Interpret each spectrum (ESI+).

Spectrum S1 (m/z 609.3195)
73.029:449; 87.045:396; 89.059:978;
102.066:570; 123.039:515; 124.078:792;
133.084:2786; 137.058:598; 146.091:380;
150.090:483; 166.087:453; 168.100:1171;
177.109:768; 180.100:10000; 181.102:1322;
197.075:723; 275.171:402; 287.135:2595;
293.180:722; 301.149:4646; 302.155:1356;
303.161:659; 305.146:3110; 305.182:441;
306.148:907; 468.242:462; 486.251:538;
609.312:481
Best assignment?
Low-mass fragments fit 102.066 C3H8N3O+, 89.059 C4H9O2+. Retention 323 s.

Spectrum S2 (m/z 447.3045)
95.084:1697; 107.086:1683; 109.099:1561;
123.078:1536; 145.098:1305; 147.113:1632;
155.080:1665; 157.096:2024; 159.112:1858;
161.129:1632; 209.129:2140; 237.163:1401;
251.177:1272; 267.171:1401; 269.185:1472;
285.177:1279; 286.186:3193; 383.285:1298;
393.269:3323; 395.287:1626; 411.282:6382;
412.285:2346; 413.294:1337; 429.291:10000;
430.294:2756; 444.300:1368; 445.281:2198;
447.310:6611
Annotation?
Low-mass fragments fit 161.129 C7H17N2O2+, 147.113 C6H15N2O2+, 107.086 C8H11+. Retention 359 s.

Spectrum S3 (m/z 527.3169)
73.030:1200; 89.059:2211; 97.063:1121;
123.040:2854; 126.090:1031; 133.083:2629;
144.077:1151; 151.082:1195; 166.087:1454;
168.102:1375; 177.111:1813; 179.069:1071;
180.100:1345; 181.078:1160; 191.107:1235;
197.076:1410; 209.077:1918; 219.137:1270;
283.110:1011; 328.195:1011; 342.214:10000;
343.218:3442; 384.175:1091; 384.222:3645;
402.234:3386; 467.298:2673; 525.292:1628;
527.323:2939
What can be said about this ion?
Low-mass fragments fit 166.087 C9H12NO2+. Retention 328 s.

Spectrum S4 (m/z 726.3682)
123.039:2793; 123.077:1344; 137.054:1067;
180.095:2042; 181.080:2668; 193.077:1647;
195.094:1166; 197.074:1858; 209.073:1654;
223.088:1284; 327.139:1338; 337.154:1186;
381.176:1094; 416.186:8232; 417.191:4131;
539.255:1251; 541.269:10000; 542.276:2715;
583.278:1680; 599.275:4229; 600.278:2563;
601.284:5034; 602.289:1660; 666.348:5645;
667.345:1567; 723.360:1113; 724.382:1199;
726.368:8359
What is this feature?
Losses from the precursor: C2H4O2 to 666.348. Retention 343 s.

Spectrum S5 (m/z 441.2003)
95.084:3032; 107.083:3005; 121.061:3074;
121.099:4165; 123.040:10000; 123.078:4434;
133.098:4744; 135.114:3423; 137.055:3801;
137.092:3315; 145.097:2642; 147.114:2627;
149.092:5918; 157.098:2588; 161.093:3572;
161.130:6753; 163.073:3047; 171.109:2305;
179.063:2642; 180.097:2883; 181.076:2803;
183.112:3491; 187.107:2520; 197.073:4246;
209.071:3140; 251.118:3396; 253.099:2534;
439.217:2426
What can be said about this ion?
Low-mass fragments fit 149.092 C5H13N2O3+, 145.097 C6H13N2O2+. Retention 349 s.

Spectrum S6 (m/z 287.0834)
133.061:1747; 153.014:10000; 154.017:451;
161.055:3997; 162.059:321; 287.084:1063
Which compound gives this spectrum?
Formula candidates: C9H16N2NaO7+ (79% of fragment height). Retention 339 s.

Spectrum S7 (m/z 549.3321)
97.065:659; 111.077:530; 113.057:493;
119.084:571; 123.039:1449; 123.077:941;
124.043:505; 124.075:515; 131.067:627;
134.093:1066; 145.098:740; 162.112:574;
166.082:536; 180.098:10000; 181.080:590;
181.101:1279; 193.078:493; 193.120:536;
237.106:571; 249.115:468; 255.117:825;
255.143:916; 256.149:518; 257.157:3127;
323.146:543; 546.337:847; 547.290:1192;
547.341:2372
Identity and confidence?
Low-mass fragments fit 124.075 C7H10NO+, 97.065 C6H9O+. Retention 350 s.

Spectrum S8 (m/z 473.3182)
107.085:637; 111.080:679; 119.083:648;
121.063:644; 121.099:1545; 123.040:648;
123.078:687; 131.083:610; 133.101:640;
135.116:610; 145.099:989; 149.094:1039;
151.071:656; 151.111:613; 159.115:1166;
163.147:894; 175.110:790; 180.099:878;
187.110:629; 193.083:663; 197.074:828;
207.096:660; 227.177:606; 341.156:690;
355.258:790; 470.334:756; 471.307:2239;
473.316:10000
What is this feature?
Low-mass fragments fit 133.101 C10H13+. Retention 332 s.

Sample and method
Species: Homo sapiens
Instrument: maXis
Material: feces (swab extract)
Extract: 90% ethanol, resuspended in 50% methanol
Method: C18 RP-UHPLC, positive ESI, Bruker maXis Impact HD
Project: feeding study
MassIVE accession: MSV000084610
